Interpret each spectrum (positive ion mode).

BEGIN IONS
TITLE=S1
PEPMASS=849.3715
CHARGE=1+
70.065 19 C4H8N+
72.081 28 C4H10N+
86.097 25 C5H12N+
91.054 4 C7H7+
115.087 5 C5H11N2O+
119.049 4
129.102 4
145.028 8 C9H5O2+
147.044 67 C9H7O2+
148.047 5
171.851 4
177.055 100 C10H9O3+
196.023 4
235.143 7 C13H19N2O2+
261.122 7 C14H17N2O3+
265.156 5 C14H21N2O3+
291.134 5 C15H19N2O4+
293.254 4
307.095 6 C19H15O4+
308.066 4 C16H10N3O4+
325.107 31
351.086 27
413.206 6 C23H29N2O5+
439.185 23 C24H27N2O6+
490.119 4
497.700 4
659.710 5
798.903 4
END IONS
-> Ion formula probably C47H53N4O11+. Eluted at 228 s.

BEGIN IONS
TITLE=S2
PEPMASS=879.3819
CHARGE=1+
70.065 4 C4H8N+
72.081 8 C4H10N+
86.096 4 C5H12N+
89.107 3
115.087 6 C5H11N2O+
145.028 14 C9H5O2+
177.055 100 C10H9O3+
178.058 9
248.128 5 C14H18NO3+
265.154 21 C14H21N2O3+
291.133 15 C15H19N2O4+
293.080 3
307.097 6
325.106 15 C19H17O5+
351.086 18
439.183 8
END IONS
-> Ion formula probably C48H55N4O12+. Eluted at 228 s.

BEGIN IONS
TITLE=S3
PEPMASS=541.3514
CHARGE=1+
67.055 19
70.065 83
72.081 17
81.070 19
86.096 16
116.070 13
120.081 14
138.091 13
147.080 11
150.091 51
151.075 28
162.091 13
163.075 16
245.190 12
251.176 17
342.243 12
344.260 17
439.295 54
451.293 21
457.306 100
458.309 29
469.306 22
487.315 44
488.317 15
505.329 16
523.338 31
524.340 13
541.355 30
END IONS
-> Mass differences fit 2 H2O to 505.329. By mass alone: 150.091 C9H12NO+, 116.070 C5H10NO2+, 86.096 C5H12N+, 81.070 C6H9+, 72.081 C4H10N+, 70.065 C4H8N+, 67.055 C5H7+. Commonly read as 86.096 (leucine or isoleucine immonium), 70.065 (proline immonium), though other structures fit. No confident formula. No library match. Eluted at 229 s.

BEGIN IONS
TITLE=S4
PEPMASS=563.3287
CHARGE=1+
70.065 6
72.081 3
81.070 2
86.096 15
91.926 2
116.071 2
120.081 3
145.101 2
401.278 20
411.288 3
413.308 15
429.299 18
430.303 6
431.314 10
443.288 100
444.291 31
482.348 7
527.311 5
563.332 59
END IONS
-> Mass differences fit C6H10O5 to 401.278. By mass alone: 86.096 C5H12N+, 70.065 C4H8N+. Tentative formulas, best first: C28H48N2NaO8+, score 0.11. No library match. Eluted at 230 s.

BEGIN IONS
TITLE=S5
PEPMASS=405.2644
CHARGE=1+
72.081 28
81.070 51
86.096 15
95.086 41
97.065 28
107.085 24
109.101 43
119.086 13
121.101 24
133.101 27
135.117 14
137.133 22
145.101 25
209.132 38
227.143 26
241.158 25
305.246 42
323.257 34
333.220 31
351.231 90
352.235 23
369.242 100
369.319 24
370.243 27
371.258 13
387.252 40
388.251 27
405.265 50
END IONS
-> Mass differences fit 2 H2O to 369.242. By mass alone: 145.101 C11H13+, 137.133 C10H17+, 135.117 C10H15+, 133.101 C10H13+, 121.101 C9H13+, 119.086 C9H11+, 109.101 C8H13+, 107.085 C8H11+, 95.086 C7H11+, 86.096 C5H12N+, 81.070 C6H9+, 72.081 C4H10N+. No confident formula. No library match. Eluted at 230 s.

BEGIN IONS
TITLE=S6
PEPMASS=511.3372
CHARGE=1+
67.055 14 C5H7+
70.065 17 C4H8N+
72.081 18 C4H10N+
81.034 6 C5H5O+
81.070 15 C6H9+
84.081 7 C5H10N+
86.096 7 C5H12N+
95.085 7 C7H11+
109.101 9 C8H13+
118.086 30 C5H12NO2+
123.117 6 C9H15+
147.080 6 C10H11O+
149.096 6 C10H13O+
150.091 80 C9H12NO+
151.076 9 C9H11O2+
151.095 8
163.075 8 C10H11O2+
175.075 7 C11H11O2+
245.190 7 C17H25O+
344.258 16 C22H34NO2+
413.266 16
414.270 6
439.295 69 C27H39N2O3+ (loss of H8O4)
440.298 23
457.305 100 C27H41N2O4+ (loss of 3 H2O)
458.309 33
493.326 12 C27H45N2O6+ (loss of H2O)
511.340 50 precursor
END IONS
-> C27H47N2O7+; most likely C27H46N2O7 as [M+H]+. No structure assigned. This scan alone may not settle the call. Eluted at 231 s.

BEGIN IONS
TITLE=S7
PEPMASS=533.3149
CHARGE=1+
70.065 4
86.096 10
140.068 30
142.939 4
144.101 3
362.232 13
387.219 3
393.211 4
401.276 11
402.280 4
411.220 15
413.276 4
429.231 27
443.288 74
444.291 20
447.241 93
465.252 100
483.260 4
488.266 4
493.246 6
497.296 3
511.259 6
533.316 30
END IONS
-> Mass differences fit C5H8 to 465.252. By mass alone: 86.096 C5H12N+. No confident formula. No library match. Eluted at 231 s.

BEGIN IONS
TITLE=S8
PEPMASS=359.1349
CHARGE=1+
67.055 7 C5H7+
69.070 13 C5H9+
70.065 7 C4H8N+
72.081 7 C4H10N+
81.070 48 C6H9+
85.065 20 C5H9O+
86.096 14 C5H12N+
93.070 23 C7H9+
95.086 45 C7H11+
105.070 7 C8H9+
107.085 26 C8H11+
109.101 37 C8H13+
111.080 14 C7H11O+
119.085 18 C9H11+
121.101 29 C9H13+
123.117 21 C9H15+
133.101 16 C10H13+
135.117 29 C10H15+
137.132 15
139.112 7 C9H15O+
147.117 8 C11H15+
149.132 17
163.075 25 C10H11O2+
189.164 7
305.246 30
323.258 18
341.279 7
359.137 100 precursor
END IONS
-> [M+Na]+ of C20H20N2O3; best candidate, uncertain: COc1cc(C=CC(=O)NCCc2c[nH]c3ccccc23)ccc1O. This ion alone may not settle the call. Eluted at 232 s.

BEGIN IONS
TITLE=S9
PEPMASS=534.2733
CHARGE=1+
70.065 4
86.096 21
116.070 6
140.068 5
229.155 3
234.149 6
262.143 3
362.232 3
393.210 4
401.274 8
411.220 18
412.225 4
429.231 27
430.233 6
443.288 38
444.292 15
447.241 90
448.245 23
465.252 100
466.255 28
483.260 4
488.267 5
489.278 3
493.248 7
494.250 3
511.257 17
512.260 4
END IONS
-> By mass alone: 116.070 C5H10NO2+, 86.096 C5H12N+. Commonly read as 86.096 (leucine or isoleucine immonium), though other structures fit. No confident formula. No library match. Eluted at 233 s.

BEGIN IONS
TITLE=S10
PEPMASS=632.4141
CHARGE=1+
59.050 78 C3H7O+
70.065 5 C4H8N+
81.070 15 C6H9+
86.096 10 C5H12N+
95.086 10 C7H11+
103.075 17 C5H11O2+
105.070 4 C8H9+
107.085 5 C8H11+
117.091 6 C6H13O2+
119.086 4
120.080 4
131.070 100 C6H11O3+
133.101 4
135.117 4 C10H15+
140.068 6
145.101 4 C11H13+
147.117 12 C11H15+
159.117 15 C12H15+
161.133 11 C12H17+
173.133 4
315.167 4
355.262 27 C24H35O2+
356.265 10
373.271 4
429.231 5
447.241 11
465.253 5
632.412 6 precursor
END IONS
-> Ion formula probably C36H58NO8+. Eluted at 234 s.
Possible structures for C36H54O8 [M+NH4]+ (probability): Asiatic acid triacetate, CC(=O)OCC1(C)C(OC(C)=O)C(OC(C)=O)CC2(C)C1CCC1(C)C2CC=C2C3C(C)C(C)CCC3(C(=O)O)CCC21C: 7%; CC(=O)OCC1(C)C(OC(C)=O)CCC2(C)C1CCC1(C)C2CC=C2C3CC(C)(C)CCC3(C(=O)O)C(OC(C)=O)CC21C: 6%; none of these: 87%

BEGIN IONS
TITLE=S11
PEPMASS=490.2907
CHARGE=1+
69.070 3
70.065 5 C4H8N+
86.096 100 C5H12N+
87.100 4
116.071 30 C5H10NO2+
229.154 9 C11H21N2O3+
234.149 32 C14H20NO2+
235.152 5
262.143 16 C15H20NO3+
263.146 3
437.338 2
END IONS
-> Ion formula probably C26H40N3O6+. Class: Carboxylic acids and derivatives. Eluted at 235 s.

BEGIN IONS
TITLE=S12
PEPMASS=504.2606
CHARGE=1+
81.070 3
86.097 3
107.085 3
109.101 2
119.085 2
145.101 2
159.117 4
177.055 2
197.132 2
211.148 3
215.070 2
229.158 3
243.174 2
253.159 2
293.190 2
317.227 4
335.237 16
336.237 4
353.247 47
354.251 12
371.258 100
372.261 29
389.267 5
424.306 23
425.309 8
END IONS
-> Ion formula probably C24H42NO8S+. Eluted at 236 s.

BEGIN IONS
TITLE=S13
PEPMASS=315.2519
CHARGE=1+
67.055 50 C5H7+
69.070 12 C5H9+
71.086 10 C5H11+
81.070 70 C6H9+
83.086 12 C6H11+
85.101 34 C6H13+
93.070 14 C7H9+
95.085 69 C7H11+
99.080 9 C6H11O+
107.085 12 C8H11+
109.101 32 C8H13+
113.096 39 C7H13O+
121.101 14 C9H13+
123.117 22 C9H15+
131.086 8 C10H11+
133.101 21 C10H13+
135.117 16 C10H15+
137.132 20 C10H17+
147.117 13 C11H15+
149.060 32
149.133 27 C11H17+
159.117 14 C12H15+
173.132 10 C13H17+
195.138 13
243.210 12 C18H27+ (loss of H8O4)
261.221 15 C18H29O+ (loss of 3 H2O)
279.231 100 C18H31O2+ (loss of 2 H2O)
280.235 21
END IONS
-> C18H35O4+; most likely C18H34O4 as [M+H]+. No structure assigned. Class: Fatty Acyls. Eluted at 237 s.

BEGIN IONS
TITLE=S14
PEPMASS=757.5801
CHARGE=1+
67.055 3
69.070 3
70.065 5 C4H8N+
72.081 24 C4H10N+
81.070 4 C6H9+
86.096 4 C5H12N+
95.085 3
147.080 4
151.075 3
163.075 3
175.075 4 C11H11O2+
227.179 2
245.190 8 C17H25O+
273.184 8 C18H25O2+
290.211 6 C18H28NO2+
344.258 26 C22H34NO2+
345.261 4
361.285 86 C22H37N2O2+
362.289 16
379.249 5
379.295 100 C22H39N2O3+
380.299 21
END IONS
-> Ion formula probably C44H77N4O6+. Eluted at 237 s.

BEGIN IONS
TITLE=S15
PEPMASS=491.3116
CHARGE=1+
69.070 10 C5H9+
70.065 11 C4H8N+
81.070 8 C6H9+
82.065 7 C5H8N+
84.081 100 C5H10N+
86.096 78 C5H12N+
87.100 7
100.112 14 C6H14N+
116.071 20 C5H10NO2+
128.071 22 C6H10NO2+
128.107 16 C7H14NO+
130.086 50 C6H12NO2+
166.159 22 C11H20N+
183.185 14 C11H23N2+
210.149 7 C12H20NO2+
229.155 7 C11H21N2O3+
234.149 20 C14H20NO2+
255.170 32 C13H23N2O3+
262.143 14 C15H20NO3+
327.195 18 C21H27O3+
342.206 7 C21H28NO3+
404.231 10
405.237 9 C22H33N2O5+ (loss of C5H10O)
410.268 9 C26H36NO3+ (loss of CH7NO3)
455.289 9 C27H39N2O4+ (loss of 2 H2O)
473.301 77 C27H41N2O5+ (loss of H2O)
474.304 24
491.308 16 precursor
END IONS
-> Ion formula probably C27H43N2O6+. Eluted at 238 s.

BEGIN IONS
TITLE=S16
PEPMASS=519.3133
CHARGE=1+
70.065 3
81.070 4 C6H9+
86.097 6
93.070 2
109.065 7 C7H9O+
140.068 13
161.133 2
305.245 2
369.279 8
387.288 4
447.293 71
448.296 15
519.312 100 precursor
END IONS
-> C24H48NaO10+; most likely C24H48O10 as [M+Na]+. No structure assigned. This ion alone may not settle the call. Eluted at 241 s.

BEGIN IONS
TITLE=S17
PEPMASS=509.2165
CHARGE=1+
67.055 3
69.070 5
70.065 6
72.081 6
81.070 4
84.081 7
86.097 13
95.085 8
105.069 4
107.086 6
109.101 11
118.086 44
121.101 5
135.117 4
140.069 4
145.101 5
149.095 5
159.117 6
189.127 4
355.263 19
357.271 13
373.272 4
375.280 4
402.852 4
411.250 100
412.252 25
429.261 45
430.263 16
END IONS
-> Mass differences fit SO3 to 429.261. By mass alone: 159.117 C12H15+, 145.101 C11H13+, 118.086 C5H12NO2+, 109.101 C8H13+, 107.086 C8H11+, 95.085 C7H11+, 86.097 C5H12N+, 84.081 C5H10N+, 72.081 C4H10N+, 70.065 C4H8N+. No confident formula. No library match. Eluted at 241 s.

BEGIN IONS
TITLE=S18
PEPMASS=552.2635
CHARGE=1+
69.034 100 C4H5O+
70.037 4
87.044 13 C4H7O2+
105.055 2
155.070 33 C8H11O3+
156.074 3
173.081 8 C8H13O4+
191.091 3
241.107 3
259.117 7 C12H19O6+
277.128 2
345.155 4
END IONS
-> [M+NH4]+ of C24H38O13, probably CC(O)CC(=O)OC(C)CC(=O)OC(C)CC(=O)OC(C)CC(=O)OC(C)CC(=O)OC(C)CC(=O)O. Class: Carboxylic acids and derivatives. Eluted at 243 s.
Possible structures for C24H38O13 [M+NH4]+ (probability): CC(O)CC(=O)OC(C)CC(=O)OC(C)CC(=O)OC(C)CC(=O)OC(C)CC(=O)OC(C)CC(=O)O: 79%; none of these: 21%

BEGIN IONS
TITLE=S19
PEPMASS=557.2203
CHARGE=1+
59.050 64 C3H7O+
70.065 6
86.096 9
103.075 14 C5H11O2+
117.091 6 C6H13O2+
120.081 2
131.070 100 C6H11O3+ (*C(C)OC(=O)CC(C)O)
189.112 5 C9H17O4+
195.063 51 C8H12NaO4+
196.066 6
213.073 21 C8H14NaO5+
281.099 68 C12H18NaO6+
282.103 7
299.110 30 C12H20NaO7+
300.114 2
367.136 33
368.140 5
385.147 19
447.346 2
453.173 8
454.177 4
471.182 10 C20H32NaO11+ (loss of C4H6O2)
472.187 2
557.220 82 precursor
END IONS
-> [M+Na]+ of C24H38O13, probably CC(O)CC(=O)OC(C)CC(=O)OC(C)CC(=O)OC(C)CC(=O)OC(C)CC(=O)OC(C)CC(=O)O. Eluted at 243 s.
Possible structures for C24H38O13 [M+Na]+ (probability): CC(O)CC(=O)OC(C)CC(=O)OC(C)CC(=O)OC(C)CC(=O)OC(C)CC(=O)OC(C)CC(=O)O: 75%; none of these: 25%

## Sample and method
Source: Mus musculus
Acquired on: Q Exactive
Material: feces
Method: C18 UHPLC, Q Exactive, positive mode
Strain: C57BL/6N
Dataset: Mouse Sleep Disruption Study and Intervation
Keywords: Sleep Disruption
MassIVE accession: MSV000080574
